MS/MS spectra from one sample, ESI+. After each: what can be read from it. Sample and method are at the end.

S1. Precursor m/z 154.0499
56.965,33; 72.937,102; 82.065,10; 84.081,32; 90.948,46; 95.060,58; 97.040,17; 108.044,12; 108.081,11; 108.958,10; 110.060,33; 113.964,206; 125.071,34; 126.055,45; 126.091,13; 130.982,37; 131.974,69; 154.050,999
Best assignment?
Reads as inorganic or metal-containing ion. This scan alone may not settle the call. It comes off at 32 s.

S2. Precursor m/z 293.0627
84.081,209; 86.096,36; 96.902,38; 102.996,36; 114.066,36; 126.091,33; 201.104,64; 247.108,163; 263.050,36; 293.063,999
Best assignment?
Fragments with one fitting formula: 114.066 C4H8N3O+, 86.096 C5H12N+, 84.081 C5H10N+. Often a marker: 86.096 (leucine or isoleucine immonium), 84.081 (lysine or pipecolate immonium); isomers are possible. It comes off at 33 s.

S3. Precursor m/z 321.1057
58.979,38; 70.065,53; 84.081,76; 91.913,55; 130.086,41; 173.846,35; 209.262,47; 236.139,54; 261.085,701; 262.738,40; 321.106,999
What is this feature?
Ion formula probably C13H18N2NaO6+. This scan alone may not settle the call. It comes off at 34 s.
Assigned peaks: 321.106 C13H18N2NaO6+ (precursor); 261.085 C11H14N2NaO4+ (loss of C2H4O2); 130.086 C6H12NO2+; 84.081 C5H10N+; 70.065 C4H8N+

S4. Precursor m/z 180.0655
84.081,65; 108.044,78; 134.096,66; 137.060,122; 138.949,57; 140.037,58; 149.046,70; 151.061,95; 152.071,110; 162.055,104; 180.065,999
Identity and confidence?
Ion C9H10NO3+, likely [M+H]+ of C9H9NO3; structure open. It comes off at 35 s.
Assigned peaks: 180.065 C9H10NO3+ (precursor); 162.055 C9H8NO2+ (loss of H2O); 152.071 C8H10NO2+ (loss of CO); 137.060 C8H9O2+ (loss of HNCO); 108.044 C6H6NO+ (loss of C3H4O2)
Candidates for C9H9NO3 [M+H]+, with the chance of each: 4-methyl-2,3-dihydro-1,4-benzoxazine-6,7-dione, CN1CCOC2=CC(=O)C(=O)C=C21, p=17%; Erbstatin, O=CNC=Cc1cc(O)ccc1O, p=16%; Adrenochrome, CN1CC(O)C2=CC(=O)C(=O)C=C21, p=13%; not listed, p=54%

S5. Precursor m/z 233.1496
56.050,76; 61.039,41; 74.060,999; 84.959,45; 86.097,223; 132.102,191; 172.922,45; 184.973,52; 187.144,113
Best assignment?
Ion C10H21N2O4+, likely [M+H]+ of C10H20N2O4; structure open. Likely class: Carboxylic acids and derivatives. It comes off at 35 s.
Assigned peaks: 187.144 C9H19N2O2+ (loss of CH2O2); 132.102 C6H14NO2+; 86.097 C5H12N+; 74.060 C3H8NO+; 56.050 C3H6N+
Candidates for C10H20N2O4 [M+H]+, with the chance of each: Threonylleucine, CC(C)CC(NC(=O)C(N)C(C)O)C(=O)O, p=30%; Thr-Ile, CCC(C)C(NC(=O)C(N)C(C)O)C(=O)O, p=10%; not listed, p=60%

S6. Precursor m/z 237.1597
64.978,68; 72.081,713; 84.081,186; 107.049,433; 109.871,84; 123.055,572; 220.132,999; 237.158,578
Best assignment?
[M+H]+ of C13H20N2O2; best candidate, uncertain: N-(4-aminobutyl)-3-(4-hydroxyphenyl)propanimidic acid, NCCCCNC(=O)CCc1ccc(O)cc1. It comes off at 36 s.
Assigned peaks: 237.158 C13H21N2O2+ (precursor); 220.132 C13H18NO2+ (loss of NH3); 123.055 C6H7N2O+; 107.049 C7H7O+; 84.081 C5H10N+; 72.081 C4H10N+
Candidates for C13H20N2O2 [M+H]+, with the chance of each: N-(4-aminobutyl)-3-(4-hydroxyphenyl)propanimidic acid, NCCCCNC(=O)CCc1ccc(O)cc1, p=60%; N-(4-aminobutyl)-3-(2-hydroxyphenyl)propanamide, NCCCCNC(=O)CCc1ccccc1O, p=4%; not listed, p=36%

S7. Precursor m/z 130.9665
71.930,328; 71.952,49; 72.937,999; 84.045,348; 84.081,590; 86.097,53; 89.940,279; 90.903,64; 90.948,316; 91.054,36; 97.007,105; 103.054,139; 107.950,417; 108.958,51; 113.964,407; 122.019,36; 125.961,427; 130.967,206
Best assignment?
Reads as inorganic or metal-containing ion. It comes off at 37 s.

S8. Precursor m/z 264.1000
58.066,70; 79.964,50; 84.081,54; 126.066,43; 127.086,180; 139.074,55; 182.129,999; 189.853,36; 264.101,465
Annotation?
Fragments with one fitting formula: 127.086 C6H11N2O+, 84.081 C5H10N+, 58.066 C3H8N+. It comes off at 37 s.

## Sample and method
Species: Mus musculus
Mass spectrometer: Q Exactive
Time: day -1
Social defeat: SHC
Latitude and longitude as deposited: 40.10 N, 107.25 W
Method: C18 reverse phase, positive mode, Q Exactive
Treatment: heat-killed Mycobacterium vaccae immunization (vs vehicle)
Setting: chronic disruption of rhythms
Material: feces
Strain: C57BL/6N
Data set: ONR Primary - Stool
